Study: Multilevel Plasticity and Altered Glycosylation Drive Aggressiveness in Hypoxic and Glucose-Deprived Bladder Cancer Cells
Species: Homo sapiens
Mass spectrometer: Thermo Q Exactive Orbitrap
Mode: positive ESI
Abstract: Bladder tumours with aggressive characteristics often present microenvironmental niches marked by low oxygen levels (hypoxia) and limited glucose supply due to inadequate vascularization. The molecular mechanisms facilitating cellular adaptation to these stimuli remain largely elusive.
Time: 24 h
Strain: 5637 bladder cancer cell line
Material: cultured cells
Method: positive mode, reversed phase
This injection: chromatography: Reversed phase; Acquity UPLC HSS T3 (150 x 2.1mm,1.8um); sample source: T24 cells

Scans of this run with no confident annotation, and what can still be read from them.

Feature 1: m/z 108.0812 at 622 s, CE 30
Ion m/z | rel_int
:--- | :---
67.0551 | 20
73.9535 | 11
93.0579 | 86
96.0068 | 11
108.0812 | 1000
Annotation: [M+H]+ of C7H9N; best candidate, uncertain: 3,5-Dimethylpyridine, Cc1cncc(C)c1.
Structure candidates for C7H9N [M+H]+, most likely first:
3,5-Dimethylpyridine, Cc1cncc(C)c1 (51%)
2,4-Lutidine, Cc1ccnc(C)c1 (6%)
N-Methylaniline, CNc1ccccc1 (4%)
other (39%)
Peaks:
m/z 108.0812 precursor
m/z 93.0579 C6H7N+•
m/z 67.0551 C5H7+

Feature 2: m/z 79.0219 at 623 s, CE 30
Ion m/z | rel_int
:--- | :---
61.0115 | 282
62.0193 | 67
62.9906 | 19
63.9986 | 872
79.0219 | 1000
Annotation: Ion formula probably C2H7OS+.
Structure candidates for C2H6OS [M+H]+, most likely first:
Dimethyl sulfoxide, C[S+](C)[O-] (41%)
2-Mercaptoethanol, OCCS (4%)
other (55%)
Peaks:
m/z 79.0219 precursor
m/z 61.0115 C2H5S+

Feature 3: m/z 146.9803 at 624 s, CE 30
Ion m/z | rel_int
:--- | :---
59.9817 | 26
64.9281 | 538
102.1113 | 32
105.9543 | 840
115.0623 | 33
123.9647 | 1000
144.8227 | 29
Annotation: Reads as inorganic or metal-containing ion.

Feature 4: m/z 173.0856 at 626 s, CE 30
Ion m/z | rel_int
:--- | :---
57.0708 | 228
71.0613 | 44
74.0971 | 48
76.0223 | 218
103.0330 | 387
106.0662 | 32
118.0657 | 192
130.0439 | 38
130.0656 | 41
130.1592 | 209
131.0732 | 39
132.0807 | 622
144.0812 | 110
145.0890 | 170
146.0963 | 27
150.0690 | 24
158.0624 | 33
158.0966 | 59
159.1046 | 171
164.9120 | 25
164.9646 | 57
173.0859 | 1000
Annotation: Ion formula probably C6H13N4S+.

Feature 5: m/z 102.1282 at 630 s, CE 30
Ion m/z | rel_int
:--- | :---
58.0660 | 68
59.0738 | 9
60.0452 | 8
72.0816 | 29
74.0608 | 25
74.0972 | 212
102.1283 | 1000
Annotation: Likely Triethylamine, CCN(CC)CC (C6H15N, [M+H]+). Class: Organonitrogen compounds.
Structure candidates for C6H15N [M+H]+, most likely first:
Triethylamine, CCN(CC)CC (76%)
other (24%)
Peaks:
m/z 102.1283 precursor
m/z 74.0972 C4H12N+
m/z 72.0816 C4H10N+
m/z 58.0660 C3H8N+

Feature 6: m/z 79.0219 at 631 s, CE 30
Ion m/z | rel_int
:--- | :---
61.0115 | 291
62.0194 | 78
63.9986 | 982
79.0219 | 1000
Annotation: Ion formula probably C2H7OS+.
Structure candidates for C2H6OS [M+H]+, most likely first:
Dimethyl sulfoxide, C[S+](C)[O-] (41%)
2-Mercaptoethanol, OCCS (4%)
other (55%)
Peaks:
m/z 79.0219 precursor
m/z 61.0115 C2H5S+

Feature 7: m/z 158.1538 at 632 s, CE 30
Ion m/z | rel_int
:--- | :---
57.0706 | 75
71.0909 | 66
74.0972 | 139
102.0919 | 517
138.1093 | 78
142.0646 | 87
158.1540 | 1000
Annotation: Ion C9H20NO+, likely [M+H]+ of C9H19NO; structure open. The spectrum may be mixed.
Structure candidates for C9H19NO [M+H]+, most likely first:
N,N-dibutylformamide, CCCCN(C=O)CCCC (12%)
other (88%)
Peaks:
m/z 158.1540 precursor
m/z 102.0919 C5H12NO+
m/z 74.0972 C4H12N+
m/z 57.0706 C4H9+

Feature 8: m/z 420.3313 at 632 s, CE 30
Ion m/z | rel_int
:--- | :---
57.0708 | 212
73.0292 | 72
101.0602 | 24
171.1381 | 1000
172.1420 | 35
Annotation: Likely Triethylene glycol bis(2-ethylhexanoate), CCCCC(CC)C(=O)OCCOCCOCCOC(=O)C(CC)CCCC (C22H42O6, [M+NH4]+).
Structure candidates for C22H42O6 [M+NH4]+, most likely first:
Triethylene glycol bis(2-ethylhexanoate), CCCCC(CC)C(=O)OCCOCCOCCOC(=O)C(CC)CCCC (86%)
other (14%)
Peaks:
m/z 171.1381 C10H19O2+
m/z 73.0292 C3H5O2+
m/z 57.0708 C4H9+

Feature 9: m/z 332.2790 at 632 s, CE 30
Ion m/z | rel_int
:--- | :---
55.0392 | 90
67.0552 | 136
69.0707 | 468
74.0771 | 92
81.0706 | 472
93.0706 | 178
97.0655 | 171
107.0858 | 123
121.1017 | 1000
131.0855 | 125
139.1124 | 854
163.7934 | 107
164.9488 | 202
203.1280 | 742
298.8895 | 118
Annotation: Ion formula probably C18H38NO4+. Class: Fatty Acyls.
Peaks:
m/z 203.1280 C10H19O4+
m/z 139.1124 C9H15O+
m/z 131.0855 C10H11+
m/z 121.1017 C9H13+
m/z 107.0858 C8H11+
m/z 97.0655 C6H9O+
m/z 93.0706 C7H9+
m/z 81.0706 C6H9+
m/z 69.0707 C5H9+
m/z 67.0552 C5H7+

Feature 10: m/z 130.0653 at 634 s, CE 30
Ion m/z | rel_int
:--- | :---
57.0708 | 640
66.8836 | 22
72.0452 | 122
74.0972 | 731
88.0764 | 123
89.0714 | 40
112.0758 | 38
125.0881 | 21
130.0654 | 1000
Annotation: Small ions: 57.0708 C4H9+. No confident formula. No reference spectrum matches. The spectrum may be mixed.

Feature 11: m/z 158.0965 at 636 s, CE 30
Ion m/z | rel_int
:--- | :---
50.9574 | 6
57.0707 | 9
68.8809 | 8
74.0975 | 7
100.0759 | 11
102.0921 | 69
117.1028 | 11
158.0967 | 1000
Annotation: Ion formula probably C11H12N+. A better scan would help confirm this.

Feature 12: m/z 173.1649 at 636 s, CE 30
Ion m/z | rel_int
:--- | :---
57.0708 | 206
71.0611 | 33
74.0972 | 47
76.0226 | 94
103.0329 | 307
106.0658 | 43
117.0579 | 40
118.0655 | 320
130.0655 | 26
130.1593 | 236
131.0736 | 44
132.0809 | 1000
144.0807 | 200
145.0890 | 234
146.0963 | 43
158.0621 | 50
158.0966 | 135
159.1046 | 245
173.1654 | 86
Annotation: Ion formula probably C9H21N2O+. This spectrum alone may not be enough to confirm it. Some main peaks are unassigned, so the spectrum may be mixed. The spectrum may be mixed.

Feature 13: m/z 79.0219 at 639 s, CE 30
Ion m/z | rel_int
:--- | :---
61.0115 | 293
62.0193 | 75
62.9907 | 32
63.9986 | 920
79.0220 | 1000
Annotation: Ion formula probably C2H7OS+.
Structure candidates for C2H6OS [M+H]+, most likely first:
Dimethyl sulfoxide, C[S+](C)[O-] (41%)
2-Mercaptoethanol, OCCS (4%)
other (55%)
Peaks:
m/z 79.0220 precursor
m/z 61.0115 C2H5S+

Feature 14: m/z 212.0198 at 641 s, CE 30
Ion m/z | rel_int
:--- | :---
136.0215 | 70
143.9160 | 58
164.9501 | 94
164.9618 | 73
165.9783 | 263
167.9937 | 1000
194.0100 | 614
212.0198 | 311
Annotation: Likely 2-(1,3-benzothiazol-2-ylsulfanyl)ethanol, OCCSc1nc2ccccc2s1 (C9H9NOS2, [M+H]+). Class: Benzothiazoles.
Structure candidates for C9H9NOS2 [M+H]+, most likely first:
2-(1,3-benzothiazol-2-ylsulfanyl)ethanol, OCCSc1nc2ccccc2s1 (71%)
other (29%)
Peaks:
m/z 212.0198 precursor
m/z 194.0100 C9H8NS2+
m/z 167.9937 C7H6NS2+
m/z 165.9783 C7H4NS2+
m/z 136.0215 C7H6NS+

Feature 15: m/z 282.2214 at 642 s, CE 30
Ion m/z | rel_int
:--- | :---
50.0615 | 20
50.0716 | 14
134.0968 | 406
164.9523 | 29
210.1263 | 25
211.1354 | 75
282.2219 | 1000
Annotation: [M+H]+ of C20H27N; best candidate, uncertain: N-phenyl-4-(2,4,4-trimethylpentan-2-yl)aniline, CC(C)(C)CC(C)(C)c1ccc(Nc2ccccc2)cc1. Class: Benzene and substituted derivatives.
Structure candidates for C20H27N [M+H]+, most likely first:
N-phenyl-4-(2,4,4-trimethylpentan-2-yl)aniline, CC(C)(C)CC(C)(C)c1ccc(Nc2ccccc2)cc1 (56%)
DBDPA, CC(C)(C)c1ccc(Nc2ccc(C(C)(C)C)cc2)cc1 (10%)
4-(2-methylheptan-2-yl)-N-phenylaniline, CCCCCC(C)(C)c1ccc(Nc2ccccc2)cc1 (6%)
other (28%)
Peaks:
m/z 282.2219 precursor
m/z 211.1354 C15H17N+•
m/z 134.0968 C9H12N+

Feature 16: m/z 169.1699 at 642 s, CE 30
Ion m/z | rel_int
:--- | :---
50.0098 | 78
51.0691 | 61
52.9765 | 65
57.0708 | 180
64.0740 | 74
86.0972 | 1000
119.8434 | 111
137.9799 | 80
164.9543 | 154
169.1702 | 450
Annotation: The ion is C10H21N2+. A better scan would help confirm this.
Peaks:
m/z 169.1702 precursor
m/z 86.0972 C5H12N+
m/z 57.0708 C4H9+

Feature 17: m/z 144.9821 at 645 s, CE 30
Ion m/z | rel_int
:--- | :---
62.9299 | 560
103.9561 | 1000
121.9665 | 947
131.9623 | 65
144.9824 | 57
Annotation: Reads as inorganic or metal-containing ion.

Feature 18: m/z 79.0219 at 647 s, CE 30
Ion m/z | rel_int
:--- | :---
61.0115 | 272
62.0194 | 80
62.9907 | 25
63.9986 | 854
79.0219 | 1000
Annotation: Ion formula probably C2H7OS+.
Structure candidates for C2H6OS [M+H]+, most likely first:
Dimethyl sulfoxide, C[S+](C)[O-] (41%)
2-Mercaptoethanol, OCCS (4%)
other (55%)
Peaks:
m/z 79.0219 precursor
m/z 61.0115 C2H5S+

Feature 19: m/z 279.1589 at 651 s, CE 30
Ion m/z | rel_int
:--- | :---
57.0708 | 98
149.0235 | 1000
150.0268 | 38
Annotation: Tentatively Dibutyl phthalate, CCCCOC(=O)c1ccccc1C(=O)OCCCC or a related isomer (C16H22O4, [M+H]+). Class: Benzene and substituted derivatives.
Structure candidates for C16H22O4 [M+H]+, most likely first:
Dibutyl phthalate, CCCCOC(=O)c1ccccc1C(=O)OCCCC (68%)
Diisobutyl phthalate, CC(C)COC(=O)c1ccccc1C(=O)OCC(C)C (9%)
other (23%)
Peaks:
m/z 149.0235 C8H5O3+
m/z 57.0708 C4H9+

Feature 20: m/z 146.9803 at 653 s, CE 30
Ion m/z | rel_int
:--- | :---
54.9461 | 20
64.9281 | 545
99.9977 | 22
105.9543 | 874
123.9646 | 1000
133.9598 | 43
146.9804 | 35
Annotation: Reads as inorganic or metal-containing ion.

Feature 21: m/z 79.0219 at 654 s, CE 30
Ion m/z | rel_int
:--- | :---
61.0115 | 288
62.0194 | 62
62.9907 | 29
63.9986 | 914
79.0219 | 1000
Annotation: Ion formula probably C2H7OS+.
Structure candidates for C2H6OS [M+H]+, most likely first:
Dimethyl sulfoxide, C[S+](C)[O-] (41%)
2-Mercaptoethanol, OCCS (4%)
other (55%)
Peaks:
m/z 79.0219 precursor
m/z 61.0115 C2H5S+

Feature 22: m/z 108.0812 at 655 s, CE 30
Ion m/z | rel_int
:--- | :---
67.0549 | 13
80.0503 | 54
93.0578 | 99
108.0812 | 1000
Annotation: Ion C7H10N+, likely [M+H]+ of C7H9N; structure open.
Structure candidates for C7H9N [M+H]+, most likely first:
3-ethylpyridine, CCc1cccnc1 (37%)
N-Methylaniline, CNc1ccccc1 (6%)
4-Methylaniline, Cc1ccc(N)cc1 (5%)
other (52%)
Peaks:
m/z 108.0812 precursor
m/z 93.0578 C6H7N+•
m/z 80.0503 C5H6N+
m/z 67.0549 C5H7+
